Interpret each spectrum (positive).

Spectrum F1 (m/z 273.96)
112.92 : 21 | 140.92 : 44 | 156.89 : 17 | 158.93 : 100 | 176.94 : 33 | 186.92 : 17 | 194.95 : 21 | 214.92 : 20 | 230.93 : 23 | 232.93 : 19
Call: Reads as inorganic or metal-containing ion. RT = 13.3 min

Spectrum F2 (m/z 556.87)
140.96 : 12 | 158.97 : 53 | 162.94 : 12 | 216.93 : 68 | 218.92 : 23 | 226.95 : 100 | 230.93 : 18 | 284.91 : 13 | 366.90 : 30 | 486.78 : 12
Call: Reads as inorganic or metal-containing ion. RT = 13.1 min

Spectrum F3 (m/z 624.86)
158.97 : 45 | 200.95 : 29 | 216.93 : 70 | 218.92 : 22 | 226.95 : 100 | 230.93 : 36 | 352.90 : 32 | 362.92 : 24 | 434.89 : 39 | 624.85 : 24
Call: Reads as inorganic or metal-containing ion. RT = 13.1 min

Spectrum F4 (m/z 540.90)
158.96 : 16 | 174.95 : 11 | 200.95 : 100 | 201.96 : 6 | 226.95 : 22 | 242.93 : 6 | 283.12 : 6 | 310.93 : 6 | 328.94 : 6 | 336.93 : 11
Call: Reads as inorganic or metal-containing ion. RT = 13.1 min

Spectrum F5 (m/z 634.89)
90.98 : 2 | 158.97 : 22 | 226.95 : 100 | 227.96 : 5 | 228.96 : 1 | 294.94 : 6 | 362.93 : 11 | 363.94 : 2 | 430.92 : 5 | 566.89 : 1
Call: Reads as inorganic or metal-containing ion. RT = 13.2 min

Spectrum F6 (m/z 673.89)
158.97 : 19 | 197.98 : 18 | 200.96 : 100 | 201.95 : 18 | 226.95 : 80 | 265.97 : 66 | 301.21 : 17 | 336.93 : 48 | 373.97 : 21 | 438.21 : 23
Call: Reads as inorganic or metal-containing ion. RT = 12.8 min

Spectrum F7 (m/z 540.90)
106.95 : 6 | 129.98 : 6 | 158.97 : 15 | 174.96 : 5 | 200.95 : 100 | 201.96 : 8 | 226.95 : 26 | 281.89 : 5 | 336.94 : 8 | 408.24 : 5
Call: Reads as inorganic or metal-containing ion. RT = 13.2 min

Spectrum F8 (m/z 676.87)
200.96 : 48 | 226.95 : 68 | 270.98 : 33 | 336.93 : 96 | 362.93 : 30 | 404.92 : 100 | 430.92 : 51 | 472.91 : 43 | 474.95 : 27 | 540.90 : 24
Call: Reads as inorganic or metal-containing ion. RT = 13.0 min

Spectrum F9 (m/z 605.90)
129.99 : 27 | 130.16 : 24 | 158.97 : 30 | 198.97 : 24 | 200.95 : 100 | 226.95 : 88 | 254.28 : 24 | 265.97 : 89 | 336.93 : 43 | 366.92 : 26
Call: Reads as inorganic or metal-containing ion. RT = 12.8 min

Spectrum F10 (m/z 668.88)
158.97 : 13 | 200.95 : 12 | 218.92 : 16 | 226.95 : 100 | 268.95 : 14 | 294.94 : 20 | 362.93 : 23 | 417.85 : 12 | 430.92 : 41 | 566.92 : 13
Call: Reads as inorganic or metal-containing ion. RT = 12.7 min

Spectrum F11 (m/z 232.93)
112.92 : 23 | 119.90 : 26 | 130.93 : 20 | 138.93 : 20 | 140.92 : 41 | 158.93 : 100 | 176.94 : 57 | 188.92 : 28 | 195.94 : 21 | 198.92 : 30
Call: Reads as inorganic or metal-containing ion. RT = 13.3 min

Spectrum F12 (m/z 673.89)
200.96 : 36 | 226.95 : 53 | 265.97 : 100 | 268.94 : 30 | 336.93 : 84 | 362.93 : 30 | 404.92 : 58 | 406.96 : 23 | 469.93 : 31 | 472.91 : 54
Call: Reads as inorganic or metal-containing ion. RT = 12.6 min

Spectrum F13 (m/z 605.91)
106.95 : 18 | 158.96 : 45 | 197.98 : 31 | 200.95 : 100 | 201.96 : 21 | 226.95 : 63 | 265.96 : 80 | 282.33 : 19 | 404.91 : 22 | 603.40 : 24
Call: Reads as inorganic or metal-containing ion. RT = 12.4 min

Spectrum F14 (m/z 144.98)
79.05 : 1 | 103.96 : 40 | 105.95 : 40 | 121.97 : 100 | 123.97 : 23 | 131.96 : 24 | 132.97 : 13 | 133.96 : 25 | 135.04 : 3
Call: Reads as inorganic or metal-containing ion. RT = 12.4 min

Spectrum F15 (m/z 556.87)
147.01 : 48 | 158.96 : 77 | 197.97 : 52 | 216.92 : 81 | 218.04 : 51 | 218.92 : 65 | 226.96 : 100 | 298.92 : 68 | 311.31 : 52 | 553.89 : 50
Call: Reads as inorganic or metal-containing ion. RT = 12.4 min

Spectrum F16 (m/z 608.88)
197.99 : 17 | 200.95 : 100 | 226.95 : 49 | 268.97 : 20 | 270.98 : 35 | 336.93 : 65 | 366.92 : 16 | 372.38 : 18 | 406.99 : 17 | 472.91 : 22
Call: Reads as inorganic or metal-containing ion. RT = 12.4 min

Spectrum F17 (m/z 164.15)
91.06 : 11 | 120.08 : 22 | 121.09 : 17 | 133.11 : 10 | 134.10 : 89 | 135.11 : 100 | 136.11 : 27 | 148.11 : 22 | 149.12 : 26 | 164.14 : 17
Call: Best ion formula, uncertain: C11H18N+. A better scan would help confirm this. RT = 12.8 min

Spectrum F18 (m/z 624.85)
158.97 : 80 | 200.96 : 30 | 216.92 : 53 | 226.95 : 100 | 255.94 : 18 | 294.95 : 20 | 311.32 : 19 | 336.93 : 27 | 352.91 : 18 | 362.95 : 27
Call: Reads as inorganic or metal-containing ion. RT = 13.1 min

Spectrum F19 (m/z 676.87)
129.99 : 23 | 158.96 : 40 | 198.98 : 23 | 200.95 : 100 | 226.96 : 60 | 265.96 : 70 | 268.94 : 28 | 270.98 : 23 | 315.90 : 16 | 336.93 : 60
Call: Reads as inorganic or metal-containing ion. RT = 13.0 min

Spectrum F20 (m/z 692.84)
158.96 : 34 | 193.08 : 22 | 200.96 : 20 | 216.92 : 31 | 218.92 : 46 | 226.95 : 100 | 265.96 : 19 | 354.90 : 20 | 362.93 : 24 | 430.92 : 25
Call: Reads as inorganic or metal-containing ion. RT = 12.8 min

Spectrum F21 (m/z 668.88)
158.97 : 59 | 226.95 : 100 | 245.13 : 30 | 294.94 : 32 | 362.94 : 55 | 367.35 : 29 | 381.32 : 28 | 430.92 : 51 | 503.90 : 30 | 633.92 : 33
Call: Reads as inorganic or metal-containing ion. RT = 12.7 min

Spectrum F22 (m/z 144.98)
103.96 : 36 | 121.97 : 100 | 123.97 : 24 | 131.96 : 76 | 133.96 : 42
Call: Likely chromium adduct ion: CrC2H7NO3+. RT = 12.9 min

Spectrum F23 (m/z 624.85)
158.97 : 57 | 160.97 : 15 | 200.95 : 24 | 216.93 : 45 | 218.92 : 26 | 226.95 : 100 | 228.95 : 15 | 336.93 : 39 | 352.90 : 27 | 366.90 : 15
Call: Reads as inorganic or metal-containing ion. RT = 13.1 min

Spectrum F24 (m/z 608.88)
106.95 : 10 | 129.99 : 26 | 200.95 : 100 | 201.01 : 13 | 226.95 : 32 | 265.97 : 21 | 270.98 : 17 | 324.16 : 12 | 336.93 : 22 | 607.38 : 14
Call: Reads as inorganic or metal-containing ion. RT = 13.0 min

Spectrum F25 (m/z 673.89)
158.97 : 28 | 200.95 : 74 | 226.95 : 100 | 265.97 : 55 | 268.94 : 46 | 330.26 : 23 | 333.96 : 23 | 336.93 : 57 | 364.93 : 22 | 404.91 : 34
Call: Reads as inorganic or metal-containing ion. RT = 12.8 min

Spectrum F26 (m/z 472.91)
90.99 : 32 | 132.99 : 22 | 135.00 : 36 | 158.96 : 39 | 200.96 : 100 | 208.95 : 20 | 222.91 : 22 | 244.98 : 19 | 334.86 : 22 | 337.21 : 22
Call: Reads as inorganic or metal-containing ion. RT = 13.1 min

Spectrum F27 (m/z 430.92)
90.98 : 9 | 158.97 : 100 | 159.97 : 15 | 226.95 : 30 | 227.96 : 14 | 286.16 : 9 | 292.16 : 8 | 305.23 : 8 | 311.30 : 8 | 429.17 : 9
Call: Reads as inorganic or metal-containing ion. RT = 12.7 min

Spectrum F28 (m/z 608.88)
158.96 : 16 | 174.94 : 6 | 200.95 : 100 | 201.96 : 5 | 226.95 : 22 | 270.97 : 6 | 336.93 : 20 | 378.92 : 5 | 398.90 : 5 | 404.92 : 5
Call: Reads as inorganic or metal-containing ion. RT = 13.2 min

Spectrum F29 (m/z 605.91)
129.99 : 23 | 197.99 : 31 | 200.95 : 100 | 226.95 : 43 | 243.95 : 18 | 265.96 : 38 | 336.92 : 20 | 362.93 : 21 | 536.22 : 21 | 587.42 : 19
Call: Reads as inorganic or metal-containing ion. RT = 12.4 min

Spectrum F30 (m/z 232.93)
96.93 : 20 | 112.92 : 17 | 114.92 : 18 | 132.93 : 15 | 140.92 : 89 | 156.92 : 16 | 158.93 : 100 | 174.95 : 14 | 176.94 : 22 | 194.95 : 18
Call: Reads as inorganic or metal-containing ion. RT = 13.3 min

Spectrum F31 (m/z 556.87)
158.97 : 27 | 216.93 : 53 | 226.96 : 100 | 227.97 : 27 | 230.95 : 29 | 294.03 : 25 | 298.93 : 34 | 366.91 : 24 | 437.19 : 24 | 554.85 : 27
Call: Reads as inorganic or metal-containing ion. RT = 13.0 min

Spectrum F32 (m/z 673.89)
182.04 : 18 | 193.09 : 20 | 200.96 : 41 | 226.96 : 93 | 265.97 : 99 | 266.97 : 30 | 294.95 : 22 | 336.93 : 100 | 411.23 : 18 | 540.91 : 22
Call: Reads as inorganic or metal-containing ion. RT = 12.7 min

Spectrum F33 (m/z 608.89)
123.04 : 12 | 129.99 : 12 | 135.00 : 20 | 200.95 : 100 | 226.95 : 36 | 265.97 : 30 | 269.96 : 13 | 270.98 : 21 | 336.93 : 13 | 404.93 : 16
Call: Reads as inorganic or metal-containing ion. RT = 13.0 min

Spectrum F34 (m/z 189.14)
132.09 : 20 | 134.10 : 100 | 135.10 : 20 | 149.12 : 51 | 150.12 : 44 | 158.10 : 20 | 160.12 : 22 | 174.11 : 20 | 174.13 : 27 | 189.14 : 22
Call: Best ion formula, uncertain: C12H17N2+. A better scan would help confirm this. RT = 12.7 min
